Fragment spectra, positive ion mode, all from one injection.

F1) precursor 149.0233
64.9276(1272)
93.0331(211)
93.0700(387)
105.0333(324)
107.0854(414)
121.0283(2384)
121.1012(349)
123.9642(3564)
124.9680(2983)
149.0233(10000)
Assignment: Composition C8H5O3+; not identified further. Retention 11.4 min.

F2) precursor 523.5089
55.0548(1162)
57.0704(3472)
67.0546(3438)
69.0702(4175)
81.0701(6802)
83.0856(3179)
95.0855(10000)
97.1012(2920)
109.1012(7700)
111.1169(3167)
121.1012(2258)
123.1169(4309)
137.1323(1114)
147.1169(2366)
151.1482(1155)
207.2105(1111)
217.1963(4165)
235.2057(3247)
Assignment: Tentative composition C34H67O3+. Retention 11.5 min.
Peaks:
55.0548 C4H7+
57.0704 C4H9+
67.0546 C5H7+
69.0702 C5H9+
81.0701 C6H9+
83.0856 C6H11+
95.0855 C7H11+
97.1012 C7H13+
109.1012 C8H13+
111.1169 C8H15+
121.1012 C9H13+
123.1169 C9H15+
137.1323 C10H17+
147.1169 C11H15+
151.1482 C11H19+
207.2105 C15H27+
217.1963 C16H25+
235.2057 C16H27O+
Possible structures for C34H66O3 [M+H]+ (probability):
hexadecyl (Z,12R)-12-hydroxyoctadec-9-enoate, CCCCCCCCCCCCCCCCOC(=O)CCCCCCCC=CCC(O)CCCCCC: 7%
CCCCCCCC(C)CCC(C)CCCCCCCCCCCCCC(O)CC1CC(C)CC(=O)O1: 4%
other: 89%

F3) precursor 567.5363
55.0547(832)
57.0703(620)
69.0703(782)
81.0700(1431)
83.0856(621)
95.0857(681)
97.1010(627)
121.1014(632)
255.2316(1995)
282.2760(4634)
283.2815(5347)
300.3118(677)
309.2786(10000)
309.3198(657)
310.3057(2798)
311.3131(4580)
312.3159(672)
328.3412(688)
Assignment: Tentative composition C36H71O4+. Some main peaks are unassigned, so the spectrum may be mixed. Retention 11.5 min.

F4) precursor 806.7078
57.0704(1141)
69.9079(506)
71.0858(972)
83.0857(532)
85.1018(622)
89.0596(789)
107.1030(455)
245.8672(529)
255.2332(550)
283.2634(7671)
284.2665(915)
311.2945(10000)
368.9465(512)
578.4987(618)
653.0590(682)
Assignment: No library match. No confident formula. Low-mass fragments fit 89.0596 C4H9O2+, 85.1018 C6H13+, 83.0857 C6H11+, 71.0858 C5H11+, 57.0704 C4H9+. Retention 11.7 min.

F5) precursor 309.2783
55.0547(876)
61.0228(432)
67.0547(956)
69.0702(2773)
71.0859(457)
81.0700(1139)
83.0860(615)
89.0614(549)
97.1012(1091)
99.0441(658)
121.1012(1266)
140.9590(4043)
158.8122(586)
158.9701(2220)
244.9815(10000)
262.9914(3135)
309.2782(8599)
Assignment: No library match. No confident formula. Low-mass fragments fit 121.1012 C9H13+, 99.0441 C5H7O2+, 97.1012 C7H13+, 83.0860 C6H11+, 81.0700 C6H9+, 69.0702 C5H9+, 67.0547 C5H7+, 55.0547 C4H7+. Retention 11.7 min.

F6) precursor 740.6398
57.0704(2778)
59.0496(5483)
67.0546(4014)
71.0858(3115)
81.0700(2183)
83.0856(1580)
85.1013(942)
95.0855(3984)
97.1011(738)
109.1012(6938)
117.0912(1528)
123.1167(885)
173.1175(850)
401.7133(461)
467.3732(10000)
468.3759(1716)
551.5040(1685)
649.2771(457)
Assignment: Tentative composition C44H86NO7+. Retention 11.7 min.
Peaks:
57.0704 C4H9+
59.0496 C3H7O+
67.0546 C5H7+
71.0858 C5H11+
81.0700 C6H9+
83.0856 C6H11+
85.1013 C6H13+
95.0855 C7H11+
97.1011 C7H13+
109.1012 C8H13+
117.0912 C6H13O2+
123.1167 C9H15+
173.1175 C9H17O3+
467.3732 C28H51O5+
551.5040 C35H67O4+

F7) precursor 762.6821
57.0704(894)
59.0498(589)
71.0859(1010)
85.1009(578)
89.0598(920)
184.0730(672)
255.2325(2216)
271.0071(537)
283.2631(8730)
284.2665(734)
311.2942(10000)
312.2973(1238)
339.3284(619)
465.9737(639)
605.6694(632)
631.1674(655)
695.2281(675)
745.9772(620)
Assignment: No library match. No confident formula. Low-mass fragments fit 89.0598 C4H9O2+, 85.1009 C6H13+, 71.0859 C5H11+, 59.0498 C3H7O+, 57.0704 C4H9+. Retention 11.9 min.

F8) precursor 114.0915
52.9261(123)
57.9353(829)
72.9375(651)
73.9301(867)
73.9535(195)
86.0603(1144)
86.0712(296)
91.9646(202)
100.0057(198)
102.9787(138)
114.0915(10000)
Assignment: Tentative composition C6H12NO+. Retention 12.0 min.

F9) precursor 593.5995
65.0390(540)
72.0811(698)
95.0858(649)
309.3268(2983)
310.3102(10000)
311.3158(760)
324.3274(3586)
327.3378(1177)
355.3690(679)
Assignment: Tentatively CCCCCCCCCCCCCCCCCC(=O)NCCNC(=O)CCCCCCCCCCCCCCCCC or a related isomer (C38H76N2O2, [M+H]+). Likely class: Fatty Acyls. Retention 12.0 min.
Peaks:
65.0390 C5H5+
72.0811 C4H10N+
95.0858 C7H11+
309.3268 C20H41N2+
310.3102 C20H40NO+
324.3274 C21H42NO+
327.3378 C20H43N2O+
355.3690 C22H47N2O+
Possible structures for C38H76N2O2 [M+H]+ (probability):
CCCCCCCCCCCCCCCCCC(=O)NCCNC(=O)CCCCCCCCCCCCCCCCC: 42%
other: 58%

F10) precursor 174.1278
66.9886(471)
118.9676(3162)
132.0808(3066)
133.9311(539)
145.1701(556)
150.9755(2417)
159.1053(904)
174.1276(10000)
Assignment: Composition C12H16N+; not identified further. Retention 12.1 min.

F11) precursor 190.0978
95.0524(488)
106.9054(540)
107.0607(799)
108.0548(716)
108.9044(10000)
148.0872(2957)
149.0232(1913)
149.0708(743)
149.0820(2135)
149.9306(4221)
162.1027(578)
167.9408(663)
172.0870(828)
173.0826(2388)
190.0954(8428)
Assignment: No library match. No confident formula. Precursor loses C2H2O to 148.0872. Low-mass fragments fit 172.0870 C10H10N3+, 162.1027 C9H12N3+, 107.0607 C6H7N2+. Retention 12.3 min.

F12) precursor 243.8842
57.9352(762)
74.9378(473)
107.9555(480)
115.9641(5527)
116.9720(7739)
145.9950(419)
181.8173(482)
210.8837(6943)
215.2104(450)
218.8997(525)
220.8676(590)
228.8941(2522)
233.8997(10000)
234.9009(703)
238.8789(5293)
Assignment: Likely inorganic or metal-containing ion. Retention 12.4 min.

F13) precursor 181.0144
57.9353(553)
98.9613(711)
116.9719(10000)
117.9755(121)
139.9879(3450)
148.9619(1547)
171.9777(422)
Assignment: Likely inorganic or metal-containing ion. Retention 12.4 min.

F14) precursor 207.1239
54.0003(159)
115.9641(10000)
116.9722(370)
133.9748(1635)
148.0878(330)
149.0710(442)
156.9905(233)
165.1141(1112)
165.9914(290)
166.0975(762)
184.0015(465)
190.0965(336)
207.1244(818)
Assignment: Composition C10H15N4O+; not identified further. This ion alone may not settle the call. Some main peaks are unassigned, so the spectrum may be mixed. Retention 12.4 min.

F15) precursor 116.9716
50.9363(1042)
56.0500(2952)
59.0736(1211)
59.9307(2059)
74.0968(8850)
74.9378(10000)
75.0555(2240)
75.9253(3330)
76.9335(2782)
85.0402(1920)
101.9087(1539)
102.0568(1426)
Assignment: Likely inorganic or metal-containing ion. Retention 12.4 min.

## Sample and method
MS platform: Q Exactive
Study design: Mice received a single intraperitoneal dose of ampicillin, vancomycin or PBS control, and organs were sampled 1 or 6 days later. This dataset holds non-gut and urogenital organ samples, analysed by untargeted LC-MS/MS to see how antibiotics change the metabolome across the body.
Sample: run type: blank
Project: ABX 3D Mouse Plates 22-28
Repository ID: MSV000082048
